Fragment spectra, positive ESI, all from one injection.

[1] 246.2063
84.0806	158	C5H10N+
85.0645	80	C5H9O+
106.0860	294	C4H12NO2+
112.8956	56
134.0322	453
135.0290	73
135.0352	399
146.1171	771	C7H16NO2+
203.0319	62
246.2054	999	precursor
Call: C13H28NO3+; most likely C13H27NO3 as [M+H]+. No structure assigned. Estimated probability 0.87. Observed at 80 s.
Ranked candidates for C13H27NO3 [M+H]+: 26% CC(C)(O)CON1C(C)(C)CC(O)CC1(C)C; 74% not listed

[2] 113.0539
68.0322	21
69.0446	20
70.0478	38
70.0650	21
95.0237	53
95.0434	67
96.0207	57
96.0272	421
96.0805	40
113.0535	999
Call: The ion is C4H6N3O+. What was isolated is the M+1 isotope of that ion. Observed at 88 s.

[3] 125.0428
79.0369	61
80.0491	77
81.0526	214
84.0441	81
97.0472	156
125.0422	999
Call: The ion is C6H6NO2+. What was isolated is the M+1 isotope of that ion. Observed at 64 s.

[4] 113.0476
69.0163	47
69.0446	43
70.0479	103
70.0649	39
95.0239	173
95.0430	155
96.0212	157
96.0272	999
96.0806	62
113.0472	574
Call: Neutral losses: NH3 to 96.0212. Formula: undetermined. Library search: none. Observed at 87 s.

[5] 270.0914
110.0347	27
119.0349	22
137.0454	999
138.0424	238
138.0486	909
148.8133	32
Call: Neutral losses: C5H8O4 to 138.0486. Formula: undetermined. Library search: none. Observed at 86 s.

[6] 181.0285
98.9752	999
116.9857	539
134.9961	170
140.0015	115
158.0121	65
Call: Probably not a sample metabolite as such: calcium adduct ion, CaC6H9N2O2+. Estimated probability 0.89. Observed at 72 s.

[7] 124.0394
50.9705	55
53.0616	53
78.0335	82	C5H4N+
80.0493	320	C5H6N+
83.0601	213
85.9387	63
96.0441	265	C5H6NO+
107.0596	78
109.8571	61
124.0390	999	precursor
Call: [M+H]+ of C6H5NO2; best candidate, uncertain: nicotinic acid, O=C(O)c1cccnc1. Estimated probability 0.55. Observed at 91 s.
Ranked candidates for C6H5NO2 [M+H]+: 55% nicotinic acid, O=C(O)c1cccnc1; 6% Isonicotinic acid, O=C(O)c1ccncc1; 39% not listed

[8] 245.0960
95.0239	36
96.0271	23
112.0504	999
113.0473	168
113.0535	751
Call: Neutral losses: C5H8O4 to 113.0535. Formula: undetermined. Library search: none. Observed at 98 s.

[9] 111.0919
62.0315	49
66.9024	54
68.1008	51
70.0649	217	C4H8N+
74.9426	45
82.0523	148
111.0915	999	precursor
Call: Ion formula probably C6H11N2+. Estimated probability 0.87. Observed at 68 s.

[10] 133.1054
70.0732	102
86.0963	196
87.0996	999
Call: The ion is C6H14NO2+. What was isolated is the M+1 isotope of that ion. Observed at 100 s.

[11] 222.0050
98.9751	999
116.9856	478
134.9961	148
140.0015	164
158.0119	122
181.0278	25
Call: Probably not a sample metabolite as such: calcium adduct ion, CaC6H9NO4Na+. Estimated probability 0.94. Observed at 66 s.

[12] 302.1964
74.0441	31
78.1071	31
81.0696	106	C6H9+
84.0807	64	C5H10N+
85.0646	38
102.0911	999	C5H12NO+
112.8955	64
123.1166	233	C9H15+
129.1238	36
302.1952	562	precursor
Call: [M+H]+ of C15H27NO5; best candidate, uncertain: CC1(C)CC(OC(=O)CCC(=O)O)CC(C)(C)N1CCO. Estimated probability 0.64. Observed at 70 s.
Ranked candidates for C15H27NO5 [M+H]+: 64% CC1(C)CC(OC(=O)CCC(=O)O)CC(C)(C)N1CCO; 5% CC1(C)CC(O)CC(C)(C)N1CCOC(=O)CCC(=O)O; 4% CCON1C(C)(C)CC(OC(=O)CCC(=O)O)CC1(C)C; 3% CC(O)N1C(C)(C)CC(OC(=O)CCC(=O)O)CC1(C)C; 24% not listed

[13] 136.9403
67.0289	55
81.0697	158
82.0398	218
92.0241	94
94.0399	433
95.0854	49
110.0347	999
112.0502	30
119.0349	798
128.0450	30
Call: Formula: undetermined. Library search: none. Observed at 87 s.

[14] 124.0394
78.0337	53	C5H4N+
80.0494	283	C5H6N+
83.0601	122
96.0443	263	C5H6NO+
112.0387	41
124.0389	999	precursor
Call: [M+H]+ of C6H5NO2; probably nicotinic acid, O=C(O)c1cccnc1 or a near isomer. Estimated probability 0.73. Observed at 85 s.
Ranked candidates for C6H5NO2 [M+H]+: 49% nicotinic acid, O=C(O)c1cccnc1; 7% Isonicotinic acid, O=C(O)c1ccncc1; 3% 1,4-dihydrofuro[3,4-b]pyrrol-6-one, O=C1OCc2cc[nH]c21; 41% not listed

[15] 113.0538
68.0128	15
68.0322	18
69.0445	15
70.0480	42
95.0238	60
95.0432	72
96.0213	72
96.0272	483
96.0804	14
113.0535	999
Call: Neutral losses: NH3 to 96.0272, H2O to 95.0432. Formula: undetermined. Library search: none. Observed at 83 s.

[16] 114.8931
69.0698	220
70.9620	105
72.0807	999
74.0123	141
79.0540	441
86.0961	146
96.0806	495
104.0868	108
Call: Formula: undetermined. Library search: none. Observed at 72 s.

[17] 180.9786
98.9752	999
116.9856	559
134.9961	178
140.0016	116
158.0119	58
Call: Likely inorganic or metal-containing ion. Estimated probability 0.80. Observed at 72 s.

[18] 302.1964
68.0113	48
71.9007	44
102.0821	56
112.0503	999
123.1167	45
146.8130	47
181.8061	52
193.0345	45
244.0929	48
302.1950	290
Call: Ion formula probably C15H28NO5+. This scan alone may not settle the call. Much of the strong signal is not assigned to this ion. Observed at 93 s.

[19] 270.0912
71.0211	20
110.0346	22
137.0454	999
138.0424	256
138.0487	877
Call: Neutral losses: C5H8O4 to 138.0487. Formula: undetermined. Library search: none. Observed at 98 s.

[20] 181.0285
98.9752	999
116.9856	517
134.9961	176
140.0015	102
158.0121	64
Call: Probably not a sample metabolite as such: calcium adduct ion, CaC6H9N2O2+. Estimated probability 0.89. Observed at 84 s.

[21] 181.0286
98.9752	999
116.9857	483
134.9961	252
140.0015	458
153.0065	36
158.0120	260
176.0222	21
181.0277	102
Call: Probably not a sample metabolite as such: calcium adduct ion, CaC6H9N2O2+. Estimated probability 0.89. Observed at 67 s.

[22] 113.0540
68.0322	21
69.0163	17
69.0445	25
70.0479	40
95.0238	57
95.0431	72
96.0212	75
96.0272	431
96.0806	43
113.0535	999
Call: Neutral losses: NH3 to 96.0272, H2O to 95.0431. Formula: undetermined. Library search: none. Observed at 73 s.

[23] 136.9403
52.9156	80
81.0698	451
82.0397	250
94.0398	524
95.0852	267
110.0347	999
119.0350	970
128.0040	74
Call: Formula: undetermined. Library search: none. Observed at 79 s.

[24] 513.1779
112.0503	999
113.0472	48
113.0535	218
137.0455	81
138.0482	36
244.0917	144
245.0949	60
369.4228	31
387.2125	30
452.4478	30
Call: Low-mass fragments fit 137.0455 C5H5N4O+, 112.0503 C4H6N3O+. Formula: undetermined. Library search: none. Observed at 100 s.

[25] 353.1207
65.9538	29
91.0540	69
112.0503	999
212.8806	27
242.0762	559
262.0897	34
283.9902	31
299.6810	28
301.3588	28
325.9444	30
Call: Low-mass fragments fit 112.0503 C4H6N3O+, 91.0540 C7H7+. Candidate ion formulas, none certain: C13H17N6O6+ (score 0.35, explains 63%). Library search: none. Observed at 95 s.

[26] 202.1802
60.0786	55
75.0961	50
81.0697	64	C6H9+
84.0805	121	C5H10N+ tetrahydropyridinium (piperidine type)
85.0645	109	C5H9O+
102.0911	927	C5H12NO+
186.1304	45
202.1795	999	precursor
Call: [M+H]+ of C11H23NO2, probably 4-Hydroxy-1-(2-hydroxyethyl)-2,2,6,6-tetramethylpiperidine, CC1(C)CC(O)CC(C)(C)N1CCO. Estimated probability 0.77. Observed at 90 s.
Ranked candidates for C11H23NO2 [M+H]+: 77% 4-Hydroxy-1-(2-hydroxyethyl)-2,2,6,6-tetramethylpiperidine, CC1(C)CC(O)CC(C)(C)N1CCO; 3% 1-hydroxy-2,2,6-trimethyl-6-propylpiperidin-4-ol, CCCC1(C)CC(O)CC(C)(C)N1O; 20% not listed

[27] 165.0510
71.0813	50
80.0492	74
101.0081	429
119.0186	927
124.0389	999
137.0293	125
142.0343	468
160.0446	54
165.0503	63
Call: Low-mass fragments fit 124.0389 C6H6NO2+. Formula: undetermined. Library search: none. Observed at 66 s.

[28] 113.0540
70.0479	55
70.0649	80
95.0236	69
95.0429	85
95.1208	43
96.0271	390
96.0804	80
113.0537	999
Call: The ion is C4H6N3O+. What was isolated is the M+1 isotope of that ion. Observed at 99 s.

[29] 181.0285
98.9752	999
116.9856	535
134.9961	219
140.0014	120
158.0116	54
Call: Probably not a sample metabolite as such: calcium adduct ion, CaC6H9N2O2+. Estimated probability 0.89. Observed at 78 s.

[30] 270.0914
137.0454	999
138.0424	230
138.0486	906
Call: Neutral losses: C5H8O4 to 138.0486. Formula: undetermined. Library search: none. Observed at 92 s.

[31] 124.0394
51.9257	39
53.0039	36
78.0335	112	C5H4N+
80.0493	323	C5H6N+
83.0601	97
96.0443	337	C5H6NO+
102.0762	40
124.0389	999	precursor
Call: [M+H]+ of C6H5NO2; probably nicotinic acid, O=C(O)c1cccnc1 or a near isomer. Likely class: Pyridines and derivatives. Estimated probability 0.72. Observed at 80 s.
Ranked candidates for C6H5NO2 [M+H]+: 48% nicotinic acid, O=C(O)c1cccnc1; 7% Isonicotinic acid, O=C(O)c1ccncc1; 3% 1,4-dihydrofuro[3,4-b]pyrrol-6-one, O=C1OCc2cc[nH]c21; 42% not listed

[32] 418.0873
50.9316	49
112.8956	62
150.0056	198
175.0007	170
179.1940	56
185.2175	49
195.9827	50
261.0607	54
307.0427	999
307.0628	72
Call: Candidate ion formulas, none certain: C14H22NNaO10P+ (score 0.58, explains 69%). If right, neutral C14H22NO10P, [M+Na]+. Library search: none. Observed at 86 s.

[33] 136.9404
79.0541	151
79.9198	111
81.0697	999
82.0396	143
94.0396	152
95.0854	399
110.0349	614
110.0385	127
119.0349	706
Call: Formula: undetermined. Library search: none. Observed at 69 s.

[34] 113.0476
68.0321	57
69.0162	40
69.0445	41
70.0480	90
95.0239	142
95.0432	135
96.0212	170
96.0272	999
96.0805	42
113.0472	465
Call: Neutral losses: NH3 to 96.0212. Formula: undetermined. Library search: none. Observed at 81 s.

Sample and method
Mass spectrometer: Thermo Fusion
Material: metabolite standards
Run type: standard
Method: positive ion mode
Title: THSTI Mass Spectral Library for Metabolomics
